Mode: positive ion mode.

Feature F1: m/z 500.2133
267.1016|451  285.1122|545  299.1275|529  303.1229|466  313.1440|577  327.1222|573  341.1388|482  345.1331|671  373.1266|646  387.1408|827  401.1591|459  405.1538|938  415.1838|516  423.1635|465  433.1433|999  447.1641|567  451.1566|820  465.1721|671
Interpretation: Tentative composition C23H34NO11+. Estimated probability 0.81. RT = 383 s.
Peaks: 267.1016 = C17H15O3+; 303.1229 = C17H19O5+; 341.1388 = C20H21O5+; 373.1266 = C20H21O7+; 401.1591 = C22H25O7+; 405.1538 = C21H25O8+; 415.1838 = C19H29NO9+•; 423.1635 = C21H27O9+; 447.1641 = C23H27O9+

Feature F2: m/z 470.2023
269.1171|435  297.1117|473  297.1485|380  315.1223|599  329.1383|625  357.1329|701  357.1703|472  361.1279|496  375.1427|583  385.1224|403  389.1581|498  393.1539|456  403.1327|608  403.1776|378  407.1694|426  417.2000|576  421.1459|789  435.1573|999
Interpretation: The ion is C22H32NO10+. Estimated probability 1.00. RT = 384 s.
Peaks: 297.1485 = C19H21O3+; 329.1383 = C19H21O5+; 357.1329 = C20H21O6+; 357.1703 = C21H25O5+; 361.1279 = C19H21O7+; 375.1427 = C20H23O7+; 389.1581 = C21H25O7+; 393.1539 = C20H25O8+; 407.1694 = C21H27O8+; 417.2000 = C19H31NO9+•

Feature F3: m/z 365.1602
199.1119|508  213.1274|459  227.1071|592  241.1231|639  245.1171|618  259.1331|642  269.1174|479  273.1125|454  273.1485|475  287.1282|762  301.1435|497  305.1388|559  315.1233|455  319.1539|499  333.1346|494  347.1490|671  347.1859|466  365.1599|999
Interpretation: Ion C19H25O7+, likely [M+H]+ of C19H24O7; structure open. Estimated probability 0.90. RT = 384 s.
Peaks: 199.1119 = C14H15O+; 213.1274 = C15H17O+; 227.1071 = C15H15O2+; 241.1231 = C16H17O2+; 245.1171 = C15H17O3+; 259.1331 = C16H19O3+; 269.1174 = C17H17O3+; 273.1125 = C16H17O4+; 273.1485 = C17H21O3+; 287.1282 = C17H19O4+; 301.1435 = C18H21O4+; 305.1388 = C17H21O5+; 315.1233 = C18H19O5+; 319.1539 = C18H23O5+; 333.1346 = C18H21O6+; 347.1490 = C19H23O6+; 365.1599 = precursor

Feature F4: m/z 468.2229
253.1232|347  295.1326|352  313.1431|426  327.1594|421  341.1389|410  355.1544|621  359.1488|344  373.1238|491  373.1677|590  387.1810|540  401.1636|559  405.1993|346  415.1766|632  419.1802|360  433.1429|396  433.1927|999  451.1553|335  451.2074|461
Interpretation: The ion is C23H34NO9+. Estimated probability 0.97. RT = 386 s.
Peaks: 253.1232 = C17H17O2+; 327.1594 = C20H23O4+; 341.1389 = C20H21O5+; 355.1544 = C21H23O5+; 359.1488 = C20H23O6+; 387.1810 = C22H27O6+; 405.1993 = C18H31NO9+•; 415.1766 = C23H27O7+

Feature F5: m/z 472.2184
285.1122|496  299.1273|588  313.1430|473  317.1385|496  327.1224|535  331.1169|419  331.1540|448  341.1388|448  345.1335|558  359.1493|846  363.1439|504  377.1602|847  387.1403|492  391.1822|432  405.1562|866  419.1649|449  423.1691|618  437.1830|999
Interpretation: The ion is C22H34NO10+. Estimated probability 0.99. RT = 388 s.
Peaks: 313.1430 = C19H21O4+; 327.1224 = C19H19O5+; 331.1540 = C19H23O5+; 341.1388 = C20H21O5+; 345.1335 = C19H21O6+; 359.1493 = C20H23O6+; 363.1439 = C19H23O7+; 377.1602 = C20H25O7+; 391.1822 = C17H29NO9+•; 405.1562 = C21H25O8+

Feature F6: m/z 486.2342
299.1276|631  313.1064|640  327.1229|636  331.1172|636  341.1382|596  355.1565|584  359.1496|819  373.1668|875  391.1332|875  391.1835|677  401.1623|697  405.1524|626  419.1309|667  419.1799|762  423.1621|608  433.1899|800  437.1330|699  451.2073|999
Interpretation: Probably not a sample metabolite as such: calcium adduct ion, CaC18H39N4O7Na+. Estimated probability 0.59. RT = 388 s

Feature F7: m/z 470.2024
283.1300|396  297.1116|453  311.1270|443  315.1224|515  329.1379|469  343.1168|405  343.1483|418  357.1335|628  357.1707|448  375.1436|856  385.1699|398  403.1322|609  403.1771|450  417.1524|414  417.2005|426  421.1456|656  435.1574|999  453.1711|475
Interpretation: The ion is C22H32NO10+. Estimated probability 1.00. RT = 390 s.
Peaks: 311.1270 = C19H19O4+; 329.1379 = C19H21O5+; 343.1168 = C19H19O6+; 357.1335 = C20H21O6+; 357.1707 = C21H25O5+; 375.1436 = C20H23O7+; 417.1524 = C22H25O8+; 417.2005 = C19H31NO9+•

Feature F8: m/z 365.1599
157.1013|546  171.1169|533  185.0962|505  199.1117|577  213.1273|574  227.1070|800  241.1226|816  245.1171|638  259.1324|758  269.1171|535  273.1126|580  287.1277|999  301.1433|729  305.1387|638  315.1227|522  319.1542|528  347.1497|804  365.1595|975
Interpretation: Ion C19H25O7+, likely [M+H]+ of C19H24O7; structure open. Estimated probability 0.89. RT = 391 s.
Peaks: 157.1013 = C12H13+; 171.1169 = C13H15+; 185.0962 = C13H13O+; 199.1117 = C14H15O+; 213.1273 = C15H17O+; 227.1070 = C15H15O2+; 241.1226 = C16H17O2+; 245.1171 = C15H17O3+; 259.1324 = C16H19O3+; 269.1171 = C17H17O3+; 273.1126 = C16H17O4+; 287.1277 = C17H19O4+; 301.1433 = C18H21O4+; 305.1387 = C17H21O5+; 315.1227 = C18H19O5+; 319.1542 = C18H23O5+; 347.1497 = C19H23O6+; 365.1595 = precursor

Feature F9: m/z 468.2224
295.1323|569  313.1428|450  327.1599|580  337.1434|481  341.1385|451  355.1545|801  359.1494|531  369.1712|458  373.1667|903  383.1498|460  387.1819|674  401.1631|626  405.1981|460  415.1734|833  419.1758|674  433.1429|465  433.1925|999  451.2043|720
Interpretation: The ion is C23H34NO9+. Estimated probability 0.99. RT = 391 s.
Peaks: 327.1599 = C20H23O4+; 337.1434 = C21H21O4+; 341.1385 = C20H21O5+; 355.1545 = C21H23O5+; 359.1494 = C20H23O6+; 369.1712 = C22H25O5+; 383.1498 = C22H23O6+; 387.1819 = C22H27O6+; 405.1981 = C18H31NO9+•; 415.1734 = C23H27O7+

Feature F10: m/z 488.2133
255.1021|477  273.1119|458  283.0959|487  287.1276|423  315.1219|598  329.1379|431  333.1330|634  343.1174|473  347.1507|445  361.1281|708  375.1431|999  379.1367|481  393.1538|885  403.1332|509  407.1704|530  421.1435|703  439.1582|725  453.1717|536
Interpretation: Ion C22H34NO11+, likely [M+NH4]+ of C22H30O11; structure open. Estimated probability 0.74. RT = 393 s.
Peaks: 255.1021 = C16H15O3+; 329.1379 = C19H21O5+; 343.1174 = C19H19O6+; 347.1507 = C19H23O6+; 361.1281 = C19H21O7+; 375.1431 = C20H23O7+; 379.1367 = C19H23O8+; 393.1538 = C20H25O8+; 407.1704 = C21H27O8+; 439.1582 = C21H27O10+

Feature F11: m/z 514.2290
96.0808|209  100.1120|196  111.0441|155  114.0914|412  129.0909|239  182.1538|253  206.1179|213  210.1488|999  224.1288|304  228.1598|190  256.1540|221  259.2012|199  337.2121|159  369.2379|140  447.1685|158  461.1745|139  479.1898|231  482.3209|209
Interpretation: Tentative composition C24H36NO11+. Estimated probability 0.84. RT = 394 s.
Peaks: 111.0441 = C6H7O2+; 129.0909 = C7H13O2+; 182.1538 = C11H20NO+; 206.1179 = C12H16NO2+; 210.1488 = C12H20NO2+; 224.1288 = C12H18NO3+; 228.1598 = C12H22NO3+; 256.1540 = C13H22NO4+; 479.1898 = C24H31O10+

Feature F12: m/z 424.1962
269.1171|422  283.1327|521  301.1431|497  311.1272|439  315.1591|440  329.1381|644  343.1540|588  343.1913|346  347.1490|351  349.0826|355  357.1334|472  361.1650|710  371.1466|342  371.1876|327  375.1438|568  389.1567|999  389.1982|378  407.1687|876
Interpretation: Ion C21H30NO8+, likely [M+NH4]+ of C21H26O8; structure open. Estimated probability 0.95. RT = 394 s.
Peaks: 283.1327 = C18H19O3+; 301.1431 = C18H21O4+; 311.1272 = C19H19O4+; 315.1591 = C19H23O4+; 329.1381 = C19H21O5+; 343.1540 = C20H23O5+; 347.1490 = C19H23O6+; 357.1334 = C20H21O6+; 361.1650 = C20H25O6+; 375.1438 = C20H23O7+; 407.1687 = C21H27O8+

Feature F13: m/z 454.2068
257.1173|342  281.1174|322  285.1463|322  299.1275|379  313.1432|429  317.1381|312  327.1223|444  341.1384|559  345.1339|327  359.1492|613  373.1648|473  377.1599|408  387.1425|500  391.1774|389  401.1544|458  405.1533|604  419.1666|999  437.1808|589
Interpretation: Ion C22H32NO9+, likely [M+NH4]+ of C22H28O9; structure open. Estimated probability 0.96. RT = 395 s.
Peaks: 257.1173 = C16H17O3+; 313.1432 = C19H21O4+; 317.1381 = C18H21O5+; 327.1223 = C19H19O5+; 341.1384 = C20H21O5+; 345.1339 = C19H21O6+; 359.1492 = C20H23O6+; 373.1648 = C21H25O6+; 377.1599 = C20H25O7+; 387.1425 = C21H23O7+; 405.1533 = C21H25O8+; 437.1808 = C22H29O9+

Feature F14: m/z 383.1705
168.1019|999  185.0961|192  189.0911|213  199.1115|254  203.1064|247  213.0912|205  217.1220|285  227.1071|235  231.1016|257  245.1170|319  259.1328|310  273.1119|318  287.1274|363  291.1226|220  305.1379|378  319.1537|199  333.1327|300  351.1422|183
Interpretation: Ion C19H27O8+, likely [M+H]+ of C19H26O8; structure open. Estimated probability 0.94. RT = 396 s.
Peaks: 185.0961 = C13H13O+; 189.0911 = C12H13O2+; 199.1115 = C14H15O+; 203.1064 = C13H15O2+; 217.1220 = C14H17O2+; 231.1016 = C14H15O3+; 245.1170 = C15H17O3+; 259.1328 = C16H19O3+; 273.1119 = C16H17O4+; 287.1274 = C17H19O4+; 291.1226 = C16H19O5+; 305.1379 = C17H21O5+; 319.1537 = C18H23O5+; 333.1327 = C18H21O6+; 351.1422 = C18H23O7+

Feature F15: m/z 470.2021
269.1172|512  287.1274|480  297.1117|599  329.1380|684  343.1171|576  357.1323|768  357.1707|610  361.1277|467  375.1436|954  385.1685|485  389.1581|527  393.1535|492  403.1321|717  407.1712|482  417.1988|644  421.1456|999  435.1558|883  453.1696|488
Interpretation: The ion is C22H32NO10+. Estimated probability 1.00. RT = 396 s.
Peaks: 287.1274 = C17H19O4+; 329.1380 = C19H21O5+; 343.1171 = C19H19O6+; 357.1323 = C20H21O6+; 357.1707 = C21H25O5+; 361.1277 = C19H21O7+; 375.1436 = C20H23O7+; 389.1581 = C21H25O7+; 393.1535 = C20H25O8+; 407.1712 = C21H27O8+; 417.1988 = C19H31NO9+•

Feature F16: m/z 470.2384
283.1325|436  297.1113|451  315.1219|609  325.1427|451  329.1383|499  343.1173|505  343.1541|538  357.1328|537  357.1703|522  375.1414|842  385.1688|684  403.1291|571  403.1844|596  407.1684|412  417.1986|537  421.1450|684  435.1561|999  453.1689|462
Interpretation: The ion is C23H36NO9+. Much of the strong signal is not assigned to this ion. RT = 399 s

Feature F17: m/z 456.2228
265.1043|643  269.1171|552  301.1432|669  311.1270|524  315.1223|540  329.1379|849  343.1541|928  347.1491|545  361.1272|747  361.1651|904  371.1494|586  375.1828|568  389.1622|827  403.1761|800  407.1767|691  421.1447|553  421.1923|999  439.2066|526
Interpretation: The ion is C22H34NO9+. RT = 401 s

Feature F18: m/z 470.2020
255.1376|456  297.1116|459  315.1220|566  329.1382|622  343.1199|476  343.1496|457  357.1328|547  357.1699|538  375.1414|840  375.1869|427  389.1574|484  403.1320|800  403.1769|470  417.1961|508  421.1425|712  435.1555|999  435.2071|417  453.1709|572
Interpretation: The ion is C22H32NO10+. A better scan would help confirm this. Estimated probability 0.98. RT = 402 s.
Peaks: 255.1376 = C17H19O2+; 329.1382 = C19H21O5+; 357.1328 = C20H21O6+; 357.1699 = C21H25O5+; 375.1869 = C17H29NO8+•; 389.1574 = C21H25O7+

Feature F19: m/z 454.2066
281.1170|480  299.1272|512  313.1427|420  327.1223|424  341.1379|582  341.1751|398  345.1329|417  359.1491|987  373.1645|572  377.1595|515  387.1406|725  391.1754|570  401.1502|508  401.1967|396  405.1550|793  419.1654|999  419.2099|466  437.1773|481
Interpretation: The ion is C22H32NO9+. Estimated probability 1.00. RT = 403 s.
Peaks: 313.1427 = C19H21O4+; 327.1223 = C19H19O5+; 341.1379 = C20H21O5+; 341.1751 = C21H25O4+; 345.1329 = C19H21O6+; 359.1491 = C20H23O6+; 373.1645 = C21H25O6+; 377.1595 = C20H25O7+; 391.1754 = C21H27O7+; 405.1550 = C21H25O8+

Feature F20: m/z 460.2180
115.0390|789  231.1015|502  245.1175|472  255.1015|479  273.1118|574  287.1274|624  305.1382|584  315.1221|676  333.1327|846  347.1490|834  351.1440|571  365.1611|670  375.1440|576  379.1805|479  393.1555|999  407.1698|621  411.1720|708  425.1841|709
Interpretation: Ion C21H34NO10+, likely [M+NH4]+ of C21H30O10; structure open. Estimated probability 0.85. RT = 404 s.
Peaks: 115.0390 = C5H7O3+; 231.1015 = C14H15O3+; 245.1175 = C15H17O3+; 315.1221 = C18H19O5+; 333.1327 = C18H21O6+; 347.1490 = C19H23O6+; 351.1440 = C18H23O7+; 365.1611 = C19H25O7+; 375.1440 = C20H23O7+; 393.1555 = C20H25O8+; 407.1698 = C21H27O8+

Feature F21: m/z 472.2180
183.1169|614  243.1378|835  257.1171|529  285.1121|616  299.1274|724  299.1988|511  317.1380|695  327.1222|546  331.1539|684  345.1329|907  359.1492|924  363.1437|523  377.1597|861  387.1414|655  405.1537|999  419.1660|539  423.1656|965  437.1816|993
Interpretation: Ion C22H34NO10+, likely [M+NH4]+ of C22H30O10; structure open. Estimated probability 0.89. RT = 406 s.
Peaks: 183.1169 = C14H15+; 243.1378 = C16H19O2+; 257.1171 = C16H17O3+; 299.1988 = C20H27O2+; 327.1222 = C19H19O5+; 331.1539 = C19H23O5+; 345.1329 = C19H21O6+; 359.1492 = C20H23O6+; 363.1437 = C19H23O7+; 377.1597 = C20H25O7+; 405.1537 = C21H25O8+; 423.1656 = C21H27O9+; 437.1816 = C22H29O9+

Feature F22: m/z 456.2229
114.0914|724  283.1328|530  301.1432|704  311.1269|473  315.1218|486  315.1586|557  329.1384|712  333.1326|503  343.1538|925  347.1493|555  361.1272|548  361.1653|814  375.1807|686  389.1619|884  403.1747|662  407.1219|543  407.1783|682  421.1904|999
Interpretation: The ion is C22H34NO9+. Estimated probability 1.00. RT = 413 s.
Peaks: 311.1269 = C19H19O4+; 315.1586 = C19H23O4+; 329.1384 = C19H21O5+; 343.1538 = C20H23O5+; 347.1493 = C19H23O6+; 361.1272 = C19H21O7+; 361.1653 = C20H25O6+; 375.1807 = C21H27O6+; 403.1747 = C22H27O7+

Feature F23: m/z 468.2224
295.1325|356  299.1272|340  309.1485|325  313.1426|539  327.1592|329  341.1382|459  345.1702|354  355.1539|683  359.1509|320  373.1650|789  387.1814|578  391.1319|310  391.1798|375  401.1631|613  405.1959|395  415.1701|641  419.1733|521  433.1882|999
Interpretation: Ion C23H34NO9+, likely [M+NH4]+ of C23H30O9; structure open. Estimated probability 0.92. RT = 414 s.
Peaks: 309.1485 = C20H21O3+; 327.1592 = C20H23O4+; 341.1382 = C20H21O5+; 345.1702 = C20H25O5+; 355.1539 = C21H23O5+; 359.1509 = C20H23O6+; 373.1650 = C21H25O6+; 387.1814 = C22H27O6+

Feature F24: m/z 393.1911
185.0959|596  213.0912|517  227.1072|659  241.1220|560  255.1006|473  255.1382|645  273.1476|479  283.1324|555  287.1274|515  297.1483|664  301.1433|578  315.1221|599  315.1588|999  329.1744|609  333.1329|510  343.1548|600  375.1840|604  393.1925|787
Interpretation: Ion C21H29O7+, likely [M+H]+ of C21H28O7; structure open. Estimated probability 0.88. RT = 415 s.
Peaks: 185.0959 = C13H13O+; 213.0912 = C14H13O2+; 227.1072 = C15H15O2+; 241.1220 = C16H17O2+; 255.1382 = C17H19O2+; 273.1476 = C17H21O3+; 283.1324 = C18H19O3+; 287.1274 = C17H19O4+; 297.1483 = C19H21O3+; 301.1433 = C18H21O4+; 315.1221 = C18H19O5+; 315.1588 = C19H23O4+; 329.1744 = C20H25O4+; 333.1329 = C18H21O6+; 343.1548 = C20H23O5+; 393.1925 = precursor

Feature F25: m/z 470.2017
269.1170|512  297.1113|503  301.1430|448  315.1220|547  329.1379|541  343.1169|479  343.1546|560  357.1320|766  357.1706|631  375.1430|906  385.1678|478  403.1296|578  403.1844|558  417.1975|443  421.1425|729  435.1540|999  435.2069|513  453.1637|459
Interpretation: The ion is C22H32NO10+. Estimated probability 1.00. RT = 415 s.
Peaks: 301.1430 = C18H21O4+; 329.1379 = C19H21O5+; 343.1169 = C19H19O6+; 343.1546 = C20H23O5+; 357.1320 = C20H21O6+; 357.1706 = C21H25O5+; 375.1430 = C20H23O7+; 403.1844 = C18H29NO9+•; 417.1975 = C19H31NO9+•

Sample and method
Source given for the study: environmental samples
Instrument: Q Exactive
Study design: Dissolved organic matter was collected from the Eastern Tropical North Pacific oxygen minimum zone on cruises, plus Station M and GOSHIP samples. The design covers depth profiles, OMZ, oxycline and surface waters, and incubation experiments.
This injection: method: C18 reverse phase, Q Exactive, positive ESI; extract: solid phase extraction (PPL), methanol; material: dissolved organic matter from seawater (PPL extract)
Data set: Lab ETNP 2017 and 2018
Keywords: DOM, marine metabolomes
Repository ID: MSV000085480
